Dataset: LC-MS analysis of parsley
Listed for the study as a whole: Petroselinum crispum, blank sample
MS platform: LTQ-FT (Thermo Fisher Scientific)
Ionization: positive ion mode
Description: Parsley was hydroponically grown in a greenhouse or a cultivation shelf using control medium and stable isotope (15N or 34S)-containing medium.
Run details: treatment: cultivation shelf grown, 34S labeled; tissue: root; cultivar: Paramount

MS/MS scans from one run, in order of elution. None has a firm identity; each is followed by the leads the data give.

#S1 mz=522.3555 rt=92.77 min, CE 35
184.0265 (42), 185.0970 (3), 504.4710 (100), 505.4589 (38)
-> Tentative composition C26H53NO7P+. A better scan would help confirm this. Much of the strong signal is not assigned to this ion.

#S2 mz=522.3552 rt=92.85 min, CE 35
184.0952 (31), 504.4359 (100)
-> Tentative composition C26H53NO7P+. A better scan would help confirm this. Much of the strong signal is not assigned to this ion.

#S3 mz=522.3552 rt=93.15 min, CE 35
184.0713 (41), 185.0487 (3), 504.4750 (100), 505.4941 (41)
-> Tentative composition C26H53NO7P+. Much of the strong signal is not assigned to this ion.

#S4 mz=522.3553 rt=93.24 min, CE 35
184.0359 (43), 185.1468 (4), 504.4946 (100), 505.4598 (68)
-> Tentative composition C26H53NO7P+. A better scan would help confirm this. Much of the strong signal is not assigned to this ion.

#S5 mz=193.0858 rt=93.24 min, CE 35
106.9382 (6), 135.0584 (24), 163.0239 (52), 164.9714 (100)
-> Tentative composition C11H13O3+. A better scan would help confirm this. Much of the strong signal is not assigned to this ion.

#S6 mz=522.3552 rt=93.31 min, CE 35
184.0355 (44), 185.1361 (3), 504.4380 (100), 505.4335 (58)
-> Tentative composition C26H53NO7P+. A better scan would help confirm this. Much of the strong signal is not assigned to this ion.

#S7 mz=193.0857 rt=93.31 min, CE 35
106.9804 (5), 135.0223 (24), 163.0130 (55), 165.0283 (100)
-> Tentative composition C11H13O3+. A better scan would help confirm this. Much of the strong signal is not assigned to this ion.

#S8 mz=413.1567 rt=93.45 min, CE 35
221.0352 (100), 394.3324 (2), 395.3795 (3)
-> The ion is C21H26NaO7+. A better scan would help confirm this.

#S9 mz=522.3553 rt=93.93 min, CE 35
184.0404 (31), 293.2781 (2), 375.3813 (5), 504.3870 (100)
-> Tentative composition C26H53NO7P+. A better scan would help confirm this. Much of the strong signal is not assigned to this ion.

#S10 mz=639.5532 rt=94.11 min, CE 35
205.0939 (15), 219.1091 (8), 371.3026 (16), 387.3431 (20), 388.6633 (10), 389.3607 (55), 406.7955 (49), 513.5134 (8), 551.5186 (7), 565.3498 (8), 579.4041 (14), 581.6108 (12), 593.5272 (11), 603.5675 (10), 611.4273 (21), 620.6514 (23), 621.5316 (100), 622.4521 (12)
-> Tentative composition C39H75O6+. A better scan would help confirm this. Much of the strong signal is not assigned to this ion.

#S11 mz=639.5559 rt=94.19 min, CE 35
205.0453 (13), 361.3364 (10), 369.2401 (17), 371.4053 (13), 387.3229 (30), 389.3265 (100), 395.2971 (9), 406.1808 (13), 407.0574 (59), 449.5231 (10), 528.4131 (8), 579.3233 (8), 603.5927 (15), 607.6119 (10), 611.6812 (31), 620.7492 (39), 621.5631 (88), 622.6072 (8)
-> Tentative composition C39H75O6+. Much of the strong signal is not assigned to this ion.

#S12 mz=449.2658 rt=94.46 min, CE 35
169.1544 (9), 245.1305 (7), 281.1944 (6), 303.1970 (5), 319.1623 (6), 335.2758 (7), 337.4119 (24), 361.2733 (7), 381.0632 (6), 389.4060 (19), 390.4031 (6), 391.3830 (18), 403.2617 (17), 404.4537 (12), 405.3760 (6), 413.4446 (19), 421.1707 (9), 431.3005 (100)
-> Tentative composition C24H42KO5+. Another ion of the same compound would help confirm this. Much of the strong signal is not assigned to this ion.

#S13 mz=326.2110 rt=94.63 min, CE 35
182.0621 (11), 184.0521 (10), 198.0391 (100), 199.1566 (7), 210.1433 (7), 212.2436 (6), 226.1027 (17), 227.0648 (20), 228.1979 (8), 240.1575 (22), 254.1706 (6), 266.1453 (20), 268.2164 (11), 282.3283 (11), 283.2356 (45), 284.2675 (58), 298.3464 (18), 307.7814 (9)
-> Tentative composition C21H28NO2+. A better scan would help confirm this. Much of the strong signal is not assigned to this ion.

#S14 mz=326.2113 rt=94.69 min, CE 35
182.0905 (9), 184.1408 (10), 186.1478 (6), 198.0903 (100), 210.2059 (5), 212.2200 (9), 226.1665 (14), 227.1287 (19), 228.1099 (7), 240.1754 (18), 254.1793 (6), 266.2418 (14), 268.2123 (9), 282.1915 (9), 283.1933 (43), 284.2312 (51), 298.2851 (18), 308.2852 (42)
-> Tentative composition C21H28NO2+.

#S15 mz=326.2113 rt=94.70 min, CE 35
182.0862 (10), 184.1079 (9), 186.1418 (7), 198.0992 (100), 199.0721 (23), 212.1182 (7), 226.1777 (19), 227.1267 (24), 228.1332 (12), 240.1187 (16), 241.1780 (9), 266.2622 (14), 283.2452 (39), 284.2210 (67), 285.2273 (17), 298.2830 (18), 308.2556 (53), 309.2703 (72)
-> Tentative composition C21H28NO2+. A better scan would help confirm this. Much of the strong signal is not assigned to this ion.

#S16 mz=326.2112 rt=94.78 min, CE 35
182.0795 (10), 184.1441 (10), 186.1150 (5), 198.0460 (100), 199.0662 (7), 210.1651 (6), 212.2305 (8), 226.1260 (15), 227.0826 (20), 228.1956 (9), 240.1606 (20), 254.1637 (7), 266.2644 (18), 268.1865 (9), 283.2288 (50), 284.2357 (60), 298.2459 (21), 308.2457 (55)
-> Tentative composition C21H28NO2+. A better scan would help confirm this. Much of the strong signal is not assigned to this ion.

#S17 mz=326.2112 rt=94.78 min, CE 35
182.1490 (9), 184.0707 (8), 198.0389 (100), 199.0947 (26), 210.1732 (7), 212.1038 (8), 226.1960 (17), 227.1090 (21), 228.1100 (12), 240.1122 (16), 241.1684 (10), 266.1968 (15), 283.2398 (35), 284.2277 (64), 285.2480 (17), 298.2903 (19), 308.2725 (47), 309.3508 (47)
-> Tentative composition C21H28NO2+. A better scan would help confirm this. Much of the strong signal is not assigned to this ion.

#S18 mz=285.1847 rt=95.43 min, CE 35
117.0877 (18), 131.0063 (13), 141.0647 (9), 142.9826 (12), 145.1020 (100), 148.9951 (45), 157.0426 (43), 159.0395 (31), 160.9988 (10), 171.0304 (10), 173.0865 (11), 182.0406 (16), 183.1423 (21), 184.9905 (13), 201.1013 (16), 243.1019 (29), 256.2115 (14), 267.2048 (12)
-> Tentative composition C19H25O2+. Much of the strong signal is not assigned to this ion.

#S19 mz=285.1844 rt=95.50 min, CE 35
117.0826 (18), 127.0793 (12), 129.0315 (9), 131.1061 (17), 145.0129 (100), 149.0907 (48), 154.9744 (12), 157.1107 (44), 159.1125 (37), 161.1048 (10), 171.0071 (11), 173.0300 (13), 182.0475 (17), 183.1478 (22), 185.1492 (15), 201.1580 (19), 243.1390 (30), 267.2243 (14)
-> Tentative composition C19H25O2+. A better scan would help confirm this. Much of the strong signal is not assigned to this ion.

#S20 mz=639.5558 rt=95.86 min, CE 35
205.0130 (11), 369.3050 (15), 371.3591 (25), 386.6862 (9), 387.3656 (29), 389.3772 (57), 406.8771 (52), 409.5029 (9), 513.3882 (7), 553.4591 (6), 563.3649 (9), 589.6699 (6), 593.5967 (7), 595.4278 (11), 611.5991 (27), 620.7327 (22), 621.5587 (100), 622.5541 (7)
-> Tentative composition C39H75O6+. A better scan would help confirm this. Much of the strong signal is not assigned to this ion.

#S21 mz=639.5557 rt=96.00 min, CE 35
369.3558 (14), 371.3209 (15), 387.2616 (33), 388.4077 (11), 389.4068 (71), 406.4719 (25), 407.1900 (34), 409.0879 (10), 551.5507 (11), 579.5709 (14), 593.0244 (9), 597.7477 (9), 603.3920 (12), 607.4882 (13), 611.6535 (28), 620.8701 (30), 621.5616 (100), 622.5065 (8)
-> Tentative composition C39H75O6+. A better scan would help confirm this. Much of the strong signal is not assigned to this ion.

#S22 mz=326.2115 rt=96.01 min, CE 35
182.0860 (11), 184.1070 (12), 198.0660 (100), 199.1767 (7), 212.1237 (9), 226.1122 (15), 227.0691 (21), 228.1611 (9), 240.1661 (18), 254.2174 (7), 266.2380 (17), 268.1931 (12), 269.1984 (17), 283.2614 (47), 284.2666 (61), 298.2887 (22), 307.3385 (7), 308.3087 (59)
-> Tentative composition C21H28NO2+. A better scan would help confirm this. Much of the strong signal is not assigned to this ion.

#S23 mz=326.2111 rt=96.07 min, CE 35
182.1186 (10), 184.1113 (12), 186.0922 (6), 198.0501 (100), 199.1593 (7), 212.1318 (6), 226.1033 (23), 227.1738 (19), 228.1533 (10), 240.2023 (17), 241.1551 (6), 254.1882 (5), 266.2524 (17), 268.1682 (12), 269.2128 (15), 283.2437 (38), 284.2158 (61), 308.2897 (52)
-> Tentative composition C21H28NO2+. A better scan would help confirm this. Much of the strong signal is not assigned to this ion.

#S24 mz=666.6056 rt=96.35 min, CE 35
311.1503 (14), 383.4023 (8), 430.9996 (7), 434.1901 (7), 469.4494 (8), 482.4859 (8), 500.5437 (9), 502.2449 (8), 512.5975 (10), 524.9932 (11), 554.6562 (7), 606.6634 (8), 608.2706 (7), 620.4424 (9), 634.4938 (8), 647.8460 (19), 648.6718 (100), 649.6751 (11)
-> Tentative composition C41H80NO5+. A better scan would help confirm this. Much of the strong signal is not assigned to this ion.

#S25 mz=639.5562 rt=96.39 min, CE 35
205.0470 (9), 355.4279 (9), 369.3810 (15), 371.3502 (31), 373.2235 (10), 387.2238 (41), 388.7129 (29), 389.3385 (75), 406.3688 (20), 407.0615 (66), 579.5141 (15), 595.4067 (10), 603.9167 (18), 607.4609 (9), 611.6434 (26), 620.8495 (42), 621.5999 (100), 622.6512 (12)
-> Tentative composition C39H75O6+. A better scan would help confirm this. Much of the strong signal is not assigned to this ion.
